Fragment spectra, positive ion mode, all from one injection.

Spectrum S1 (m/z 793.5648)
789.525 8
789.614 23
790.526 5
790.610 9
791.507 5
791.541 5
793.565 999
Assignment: Best ion formula, uncertain: C40H82NaO13+. This ion alone may not settle the call. Retention 7.6 min.

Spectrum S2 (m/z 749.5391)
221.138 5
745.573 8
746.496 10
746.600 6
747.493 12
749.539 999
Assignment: Best ion formula, uncertain: C38H78NaO12+. This ion alone may not settle the call. Retention 7.6 min.

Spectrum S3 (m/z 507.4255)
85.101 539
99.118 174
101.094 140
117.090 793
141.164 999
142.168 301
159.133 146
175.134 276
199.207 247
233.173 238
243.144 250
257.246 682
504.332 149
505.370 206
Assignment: Best ion formula, uncertain: C28H59O7+. This scan alone may not settle the call. Retention 7.6 min.

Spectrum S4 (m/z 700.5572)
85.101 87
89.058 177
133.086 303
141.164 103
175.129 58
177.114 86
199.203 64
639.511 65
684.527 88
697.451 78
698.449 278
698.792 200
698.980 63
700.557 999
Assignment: Best ion formula, uncertain: C36H78NO11+. Retention 7.7 min.

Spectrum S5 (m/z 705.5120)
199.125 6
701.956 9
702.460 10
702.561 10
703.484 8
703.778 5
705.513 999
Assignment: Best ion formula, uncertain: C36H74NaO11+. This ion alone may not settle the call. Retention 7.7 min.

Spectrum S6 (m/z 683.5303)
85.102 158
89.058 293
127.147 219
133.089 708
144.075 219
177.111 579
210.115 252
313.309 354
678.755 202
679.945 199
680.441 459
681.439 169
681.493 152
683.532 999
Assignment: Best ion formula, uncertain: C36H75O11+. This scan alone may not settle the call. Some main peaks are unassigned, so the spectrum may be mixed. Retention 7.7 min.

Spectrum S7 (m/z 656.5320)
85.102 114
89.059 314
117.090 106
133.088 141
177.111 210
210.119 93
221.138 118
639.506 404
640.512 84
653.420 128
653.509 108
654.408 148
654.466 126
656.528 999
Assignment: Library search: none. No confident formula. Precursor loses NH3 to 639.506. By mass alone: 89.059 C4H9O2+. Retention 7.7 min.

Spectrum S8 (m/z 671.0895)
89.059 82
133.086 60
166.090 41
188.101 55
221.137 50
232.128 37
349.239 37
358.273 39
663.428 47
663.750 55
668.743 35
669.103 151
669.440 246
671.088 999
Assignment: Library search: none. No confident formula. By mass alone: 133.086 C6H13O3+. Retention 7.7 min.

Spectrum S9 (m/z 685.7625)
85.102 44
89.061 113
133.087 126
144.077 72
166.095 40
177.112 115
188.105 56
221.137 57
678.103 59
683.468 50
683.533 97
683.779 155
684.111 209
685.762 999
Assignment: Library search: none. No confident formula. By mass alone: 144.077 C5H10N3O2+, 85.102 C6H13+. Retention 7.7 min.

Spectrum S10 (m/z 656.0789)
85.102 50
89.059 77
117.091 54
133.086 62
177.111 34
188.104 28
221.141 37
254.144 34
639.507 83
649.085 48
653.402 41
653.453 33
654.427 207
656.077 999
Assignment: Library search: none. No confident formula. By mass alone: 117.091 C6H13O2+, 85.102 C6H13+. Retention 7.7 min.

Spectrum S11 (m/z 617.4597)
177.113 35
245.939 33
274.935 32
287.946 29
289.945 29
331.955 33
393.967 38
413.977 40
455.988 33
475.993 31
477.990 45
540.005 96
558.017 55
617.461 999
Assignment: Best ion formula, uncertain: C32H66NaO9+. This ion alone may not settle the call. Retention 7.7 min.

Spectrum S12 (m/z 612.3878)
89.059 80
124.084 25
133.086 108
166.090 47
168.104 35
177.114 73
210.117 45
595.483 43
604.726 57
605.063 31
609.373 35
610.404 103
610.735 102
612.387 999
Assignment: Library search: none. No confident formula. By mass alone: 133.086 C6H13O3+. Retention 7.8 min.

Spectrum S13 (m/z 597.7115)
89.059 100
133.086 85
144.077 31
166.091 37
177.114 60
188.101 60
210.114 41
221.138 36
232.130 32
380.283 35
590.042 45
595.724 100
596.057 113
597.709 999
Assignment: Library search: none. No confident formula. By mass alone: 144.077 C5H10N3O2+, 133.086 C6H13O3+. Retention 7.8 min.

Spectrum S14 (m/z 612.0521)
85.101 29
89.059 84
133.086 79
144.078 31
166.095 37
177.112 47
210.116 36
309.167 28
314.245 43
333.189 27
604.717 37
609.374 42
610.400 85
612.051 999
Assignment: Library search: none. No confident formula. By mass alone: 85.101 C6H13+. Retention 7.8 min.

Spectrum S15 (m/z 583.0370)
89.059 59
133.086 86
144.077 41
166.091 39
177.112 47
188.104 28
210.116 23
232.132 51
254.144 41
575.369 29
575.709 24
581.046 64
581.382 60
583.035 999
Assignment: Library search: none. No confident formula. By mass alone: 144.077 C5H10N3O2+. Retention 7.8 min.

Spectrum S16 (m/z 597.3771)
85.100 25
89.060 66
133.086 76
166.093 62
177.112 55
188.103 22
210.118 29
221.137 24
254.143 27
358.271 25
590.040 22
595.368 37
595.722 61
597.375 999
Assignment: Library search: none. No confident formula. By mass alone: 89.060 C4H9O2+. Retention 7.8 min.

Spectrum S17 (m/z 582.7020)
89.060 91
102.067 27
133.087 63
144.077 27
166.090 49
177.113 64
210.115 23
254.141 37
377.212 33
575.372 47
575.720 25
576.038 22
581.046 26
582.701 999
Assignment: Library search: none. No confident formula. By mass alone: 144.077 C5H10N3O2+, 133.087 C6H13O3+, 89.060 C4H9O2+. Retention 7.8 min.

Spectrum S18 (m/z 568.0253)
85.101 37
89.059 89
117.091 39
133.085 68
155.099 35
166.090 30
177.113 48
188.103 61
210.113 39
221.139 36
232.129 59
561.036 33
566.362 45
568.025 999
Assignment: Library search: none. No confident formula. By mass alone: 85.101 C6H13+. Retention 7.8 min.

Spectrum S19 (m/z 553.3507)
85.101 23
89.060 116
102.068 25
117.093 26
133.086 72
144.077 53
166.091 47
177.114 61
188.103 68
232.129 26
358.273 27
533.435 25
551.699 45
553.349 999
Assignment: Best ion formula, uncertain: C32H50NaO6+. This scan alone may not settle the call. Retention 7.8 min.

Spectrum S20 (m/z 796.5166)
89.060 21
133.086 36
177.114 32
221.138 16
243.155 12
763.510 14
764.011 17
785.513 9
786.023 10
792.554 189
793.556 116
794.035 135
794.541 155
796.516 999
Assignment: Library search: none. No confident formula. By mass alone: 133.086 C6H13O3+, 89.060 C4H9O2+. Retention 7.9 min.

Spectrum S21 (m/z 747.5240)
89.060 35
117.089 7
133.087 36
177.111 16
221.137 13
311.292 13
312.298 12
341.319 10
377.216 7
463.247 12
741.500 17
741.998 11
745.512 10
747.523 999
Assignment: Best ion formula, uncertain: C38H76NaO12+. This scan alone may not settle the call. Retention 7.9 min.

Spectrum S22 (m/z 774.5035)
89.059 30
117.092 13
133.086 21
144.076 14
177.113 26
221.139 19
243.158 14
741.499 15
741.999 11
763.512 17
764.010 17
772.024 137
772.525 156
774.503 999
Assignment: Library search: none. No confident formula. By mass alone: 144.076 C5H10N3O2+, 133.086 C6H13O3+, 117.092 C6H13O2+. Retention 7.9 min.

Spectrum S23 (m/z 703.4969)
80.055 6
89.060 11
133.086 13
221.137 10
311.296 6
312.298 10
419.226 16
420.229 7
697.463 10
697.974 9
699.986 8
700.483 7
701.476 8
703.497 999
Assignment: Likely formula C36H72O11 ([M+Na]+, ion C36H72NaO11+). Retention 7.9 min.

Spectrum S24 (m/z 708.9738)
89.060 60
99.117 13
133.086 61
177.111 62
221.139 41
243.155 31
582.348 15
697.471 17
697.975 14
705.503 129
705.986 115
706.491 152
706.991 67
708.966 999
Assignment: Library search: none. No confident formula. By mass alone: 99.117 C7H15+, 89.060 C4H9O2+. Retention 7.9 min.

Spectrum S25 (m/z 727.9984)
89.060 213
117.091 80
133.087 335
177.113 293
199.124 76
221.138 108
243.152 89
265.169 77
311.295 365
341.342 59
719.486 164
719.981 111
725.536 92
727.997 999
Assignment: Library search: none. No confident formula. By mass alone: 133.087 C6H13O3+, 117.091 C6H13O2+, 89.060 C4H9O2+. Retention 7.9 min.

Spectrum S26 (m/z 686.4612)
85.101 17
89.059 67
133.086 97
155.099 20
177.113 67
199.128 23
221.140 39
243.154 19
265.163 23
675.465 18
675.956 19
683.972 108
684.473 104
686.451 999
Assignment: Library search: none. No confident formula. By mass alone: 133.086 C6H13O3+, 89.059 C4H9O2+, 85.101 C6H13+. Retention 7.9 min.

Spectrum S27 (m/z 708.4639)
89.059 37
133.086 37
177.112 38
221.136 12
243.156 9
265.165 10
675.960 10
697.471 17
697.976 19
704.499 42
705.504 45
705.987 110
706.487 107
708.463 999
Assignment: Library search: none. No confident formula. Retention 7.9 min.

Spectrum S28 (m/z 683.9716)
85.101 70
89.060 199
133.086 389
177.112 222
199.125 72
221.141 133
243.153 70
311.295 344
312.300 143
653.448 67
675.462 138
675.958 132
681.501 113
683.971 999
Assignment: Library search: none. No confident formula. By mass alone: 133.086 C6H13O3+, 89.060 C4H9O2+, 85.101 C6H13+. Retention 7.9 min.

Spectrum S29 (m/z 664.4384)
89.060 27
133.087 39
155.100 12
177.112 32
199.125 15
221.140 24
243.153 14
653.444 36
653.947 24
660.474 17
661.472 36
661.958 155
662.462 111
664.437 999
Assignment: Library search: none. No confident formula. By mass alone: 89.060 C4H9O2+. Retention 8.0 min.
